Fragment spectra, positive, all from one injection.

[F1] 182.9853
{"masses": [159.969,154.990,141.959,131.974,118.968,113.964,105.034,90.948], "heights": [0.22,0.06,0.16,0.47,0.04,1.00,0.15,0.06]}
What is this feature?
Likely inorganic or metal-containing ion. Confidence 0.80. Retention 5.7 min.

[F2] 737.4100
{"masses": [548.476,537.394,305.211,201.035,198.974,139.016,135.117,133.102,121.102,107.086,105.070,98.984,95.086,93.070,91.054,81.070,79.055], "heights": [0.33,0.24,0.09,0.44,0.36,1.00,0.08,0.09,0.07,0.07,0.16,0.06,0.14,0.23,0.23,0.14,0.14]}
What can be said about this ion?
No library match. No confident formula. By mass alone: 135.117 C10H15+, 133.102 C10H13+, 121.102 C9H13+, 107.086 C8H11+, 105.070 C8H9+, 95.086 C7H11+, 93.070 C7H9+, 91.054 C7H7+, 81.070 C6H9+, 79.055 C6H7+. Often a marker: 91.054 (benzyl or tropylium); isomers are possible. Retention 5.8 min.

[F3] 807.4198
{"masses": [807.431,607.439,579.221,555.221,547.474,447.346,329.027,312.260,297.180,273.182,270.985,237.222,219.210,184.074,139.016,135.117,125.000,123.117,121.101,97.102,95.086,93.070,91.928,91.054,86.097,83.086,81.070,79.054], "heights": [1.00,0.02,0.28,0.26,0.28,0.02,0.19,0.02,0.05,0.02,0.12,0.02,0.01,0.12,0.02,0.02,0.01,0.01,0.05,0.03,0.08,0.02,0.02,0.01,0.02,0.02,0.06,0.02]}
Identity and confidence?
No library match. No confident formula. By mass alone: 135.117 C10H15+, 123.117 C9H15+, 121.101 C9H13+, 97.102 C7H13+, 95.086 C7H11+, 93.070 C7H9+, 86.097 C5H12N+, 83.086 C6H11+, 81.070 C6H9+, 79.054 C6H7+. Retention 5.8 min.

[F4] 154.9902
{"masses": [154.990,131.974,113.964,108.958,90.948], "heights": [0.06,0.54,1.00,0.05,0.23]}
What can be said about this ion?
Likely inorganic or metal-containing ion. Confidence 0.80. Retention 5.7 min.

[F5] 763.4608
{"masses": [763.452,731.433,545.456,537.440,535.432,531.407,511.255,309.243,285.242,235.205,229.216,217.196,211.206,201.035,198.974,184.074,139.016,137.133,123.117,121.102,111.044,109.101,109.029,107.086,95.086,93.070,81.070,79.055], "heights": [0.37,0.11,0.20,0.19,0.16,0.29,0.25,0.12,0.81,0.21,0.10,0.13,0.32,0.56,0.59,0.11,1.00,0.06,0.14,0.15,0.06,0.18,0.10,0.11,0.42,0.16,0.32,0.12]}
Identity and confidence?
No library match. No confident formula. By mass alone: 137.133 C10H17+, 123.117 C9H15+, 121.102 C9H13+, 111.044 C6H7O2+, 109.101 C8H13+, 109.029 C6H5O2+, 107.086 C8H11+, 95.086 C7H11+, 93.070 C7H9+, 81.070 C6H9+, 79.055 C6H7+. Retention 5.8 min.

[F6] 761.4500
{"masses": [761.446,551.253,535.434,325.236,285.243,139.016], "heights": [0.10,0.08,1.00,0.15,0.04,0.10], "assignment": ["C37H70NaO12S+ (precursor)","C25H43O11S+","C31H60NaO5+","C17H34NaO4+","C17H33O3+",""]}
What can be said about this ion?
Likely the lipid SQDG 28:0 (C37H70O12S, [M+Na]+). Confidence 0.76. Retention 5.8 min.

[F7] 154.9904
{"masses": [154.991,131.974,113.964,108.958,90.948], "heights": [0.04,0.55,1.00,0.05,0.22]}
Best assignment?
Likely inorganic or metal-containing ion. Confidence 0.80. Retention 5.8 min.

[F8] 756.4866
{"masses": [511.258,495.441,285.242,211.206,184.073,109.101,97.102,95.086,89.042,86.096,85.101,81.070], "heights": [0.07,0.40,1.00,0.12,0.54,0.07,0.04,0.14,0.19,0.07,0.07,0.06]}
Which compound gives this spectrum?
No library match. No confident formula. By mass alone: 109.101 C8H13+, 95.086 C7H11+, 86.096 C5H12N+, 85.101 C6H13+, 81.070 C6H9+. Retention 5.7 min.

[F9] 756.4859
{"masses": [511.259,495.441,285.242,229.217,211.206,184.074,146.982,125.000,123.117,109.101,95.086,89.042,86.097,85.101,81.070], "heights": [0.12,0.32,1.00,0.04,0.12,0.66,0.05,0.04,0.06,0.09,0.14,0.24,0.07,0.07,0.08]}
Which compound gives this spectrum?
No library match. No confident formula. By mass alone: 123.117 C9H15+, 109.101 C8H13+, 95.086 C7H11+, 86.097 C5H12N+, 85.101 C6H13+, 81.070 C6H9+. Retention 5.8 min.

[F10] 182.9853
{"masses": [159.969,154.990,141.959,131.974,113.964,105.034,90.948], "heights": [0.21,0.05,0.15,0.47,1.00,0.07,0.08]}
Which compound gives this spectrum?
Likely inorganic or metal-containing ion. Confidence 0.80. Retention 5.8 min.

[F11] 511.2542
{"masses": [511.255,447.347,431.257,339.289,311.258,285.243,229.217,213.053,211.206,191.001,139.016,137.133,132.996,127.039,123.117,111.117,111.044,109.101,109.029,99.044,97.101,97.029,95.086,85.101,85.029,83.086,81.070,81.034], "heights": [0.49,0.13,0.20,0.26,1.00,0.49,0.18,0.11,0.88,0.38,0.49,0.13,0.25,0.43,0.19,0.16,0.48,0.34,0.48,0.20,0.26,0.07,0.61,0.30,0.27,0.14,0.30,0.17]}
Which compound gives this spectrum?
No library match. No confident formula. By mass alone: 137.133 C10H17+, 127.039 C6H7O3+, 123.117 C9H15+, 111.117 C8H15+, 111.044 C6H7O2+, 109.101 C8H13+, 109.029 C6H5O2+, 99.044 C5H7O2+, 97.101 C7H13+, 97.029 C5H5O2+, 95.086 C7H11+, 85.101 C6H13+, 85.029 C4H5O2+, 83.086 C6H11+, 81.070 C6H9+, 81.034 C5H5O+. Retention 5.7 min.

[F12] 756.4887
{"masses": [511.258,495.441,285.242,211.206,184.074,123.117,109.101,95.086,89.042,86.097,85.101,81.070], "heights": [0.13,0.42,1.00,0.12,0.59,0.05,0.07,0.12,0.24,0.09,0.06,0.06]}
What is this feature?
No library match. No confident formula. By mass alone: 109.101 C8H13+, 95.086 C7H11+, 86.097 C5H12N+, 85.101 C6H13+, 81.070 C6H9+. Retention 5.8 min.

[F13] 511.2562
{"masses": [511.255,447.349,339.289,311.257,285.242,229.217,211.206,201.036,191.001,139.015,137.132,132.995,127.039,123.117,111.117,111.044,109.101,109.029,99.044,97.101,97.028,95.086,85.102,85.029,83.086,83.049,81.070,81.034], "heights": [0.53,0.10,0.27,0.25,0.50,0.27,1.00,0.06,0.47,0.11,0.21,0.43,0.41,0.20,0.07,0.61,0.40,0.77,0.28,0.18,0.21,0.77,0.34,0.36,0.16,0.06,0.35,0.18], "assignment": ["C23H43O10S+ (precursor)","","C21H39O3+","","C17H33O3+","C14H29O2+","C14H27O+","C12H9OS+","C6H7O5S+","","C10H17+","C4H5O3S+","C6H7O3+","C9H15+","C8H15+","C6H7O2+","C8H13+","C6H5O2+","C5H7O2+","C7H13+","C5H5O2+","C7H11+","C6H13+","C4H5O2+","C6H11+","C5H7O+","C6H9+","C5H5O+"]}
Best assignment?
Likely the lipid SQMG 14:0 (C23H44O11S, [M+H-H2O]+). Confidence 0.75. Retention 5.8 min.

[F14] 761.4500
{"masses": [761.453,551.250,535.434,325.235,201.035,198.974,184.073,139.015,95.086,81.070], "heights": [0.10,0.09,1.00,0.19,0.06,0.04,0.04,0.18,0.04,0.04], "assignment": ["C37H70NaO12S+ (precursor)","C23H44NaO11S+","C31H60NaO5+","C17H34NaO4+","","","","","C7H11+","C6H9+"]}
Annotation?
Likely the lipid SQDG 28:0 (C37H70O12S, [M+Na]+). Confidence 0.74. Retention 5.8 min.

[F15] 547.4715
{"masses": [547.472,447.347,383.309,237.221,219.212,177.164,163.149,153.128,149.133,137.132,135.117,123.117,121.101,111.117,109.101,107.085,97.101,97.065,95.086,93.070,83.086,81.070,79.054], "heights": [1.00,0.07,0.02,0.21,0.07,0.02,0.02,0.02,0.13,0.11,0.30,0.12,0.32,0.11,0.20,0.15,0.24,0.03,0.44,0.24,0.34,0.43,0.14], "assignment": ["C35H63O4+ (precursor)","C28H47O4+","","C16H29O+","C16H27+","C13H21+","C12H19+","C10H17O+","C11H17+","C10H17+","C10H15+","C9H15+","C9H13+","C8H15+","C8H13+","C8H11+","C7H13+","C6H9O+","C7H11+","C7H9+","C6H11+","C6H9+","C6H7+"]}
Which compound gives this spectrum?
Tentative composition C35H63O4+. Retention 5.8 min.

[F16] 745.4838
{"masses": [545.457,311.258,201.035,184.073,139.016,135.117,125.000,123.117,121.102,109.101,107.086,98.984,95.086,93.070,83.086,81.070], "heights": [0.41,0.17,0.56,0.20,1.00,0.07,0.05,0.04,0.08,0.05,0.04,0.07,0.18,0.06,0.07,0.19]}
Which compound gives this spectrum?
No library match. No confident formula. By mass alone: 135.117 C10H15+, 121.102 C9H13+, 95.086 C7H11+, 93.070 C7H9+, 83.086 C6H11+, 81.070 C6H9+. Retention 5.8 min.

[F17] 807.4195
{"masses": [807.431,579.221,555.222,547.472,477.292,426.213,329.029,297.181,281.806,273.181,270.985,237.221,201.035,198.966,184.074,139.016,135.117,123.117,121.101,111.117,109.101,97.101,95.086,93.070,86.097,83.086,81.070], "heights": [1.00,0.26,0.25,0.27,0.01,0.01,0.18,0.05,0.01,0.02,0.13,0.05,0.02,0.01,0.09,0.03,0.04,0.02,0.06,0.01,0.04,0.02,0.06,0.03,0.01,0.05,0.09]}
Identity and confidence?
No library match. No confident formula. By mass alone: 135.117 C10H15+, 123.117 C9H15+, 121.101 C9H13+, 109.101 C8H13+, 97.101 C7H13+, 95.086 C7H11+, 93.070 C7H9+, 83.086 C6H11+, 81.070 C6H9+. Retention 5.7 min.

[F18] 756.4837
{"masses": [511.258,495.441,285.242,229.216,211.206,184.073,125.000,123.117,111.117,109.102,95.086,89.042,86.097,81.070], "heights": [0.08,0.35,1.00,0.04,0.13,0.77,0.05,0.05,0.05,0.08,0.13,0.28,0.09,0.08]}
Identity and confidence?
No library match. No confident formula. By mass alone: 109.102 C8H13+, 95.086 C7H11+, 86.097 C5H12N+, 81.070 C6H9+. Retention 5.8 min.

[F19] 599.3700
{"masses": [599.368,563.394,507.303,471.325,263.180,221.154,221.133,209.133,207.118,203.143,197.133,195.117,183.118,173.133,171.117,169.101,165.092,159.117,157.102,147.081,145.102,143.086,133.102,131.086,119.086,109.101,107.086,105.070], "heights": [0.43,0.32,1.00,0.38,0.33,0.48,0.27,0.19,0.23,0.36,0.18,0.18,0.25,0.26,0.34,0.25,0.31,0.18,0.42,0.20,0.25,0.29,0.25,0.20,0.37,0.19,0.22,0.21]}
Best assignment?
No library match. No confident formula. Losses from the precursor: HCl to 563.394. By mass alone: 173.133 C13H17+, 171.117 C13H15+, 169.101 C13H13+, 159.117 C12H15+, 157.102 C12H13+, 145.102 C11H13+, 143.086 C11H11+, 133.102 C10H13+, 131.086 C10H11+, 119.086 C9H11+, 109.101 C8H13+, 107.086 C8H11+, 105.070 C8H9+. Retention 5.8 min.

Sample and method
Acquired on: Q-Exactive
Sample metadata: run type: blank
Title: Pseudonitzschia Metabolomes
